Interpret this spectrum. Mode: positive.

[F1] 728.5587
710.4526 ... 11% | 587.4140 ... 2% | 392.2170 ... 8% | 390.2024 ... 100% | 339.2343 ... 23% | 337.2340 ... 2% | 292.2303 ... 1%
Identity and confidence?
Tentative composition C41H79NO7P+. A better scan would help confirm this. RT 21.8 min.

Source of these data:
Organism: Homo sapiens
Instrument: LTQ Velos ETD
Material: blood plasma
Clinical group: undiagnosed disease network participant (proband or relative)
Method: LC-MS/MS lipidomics, positive mode
Study: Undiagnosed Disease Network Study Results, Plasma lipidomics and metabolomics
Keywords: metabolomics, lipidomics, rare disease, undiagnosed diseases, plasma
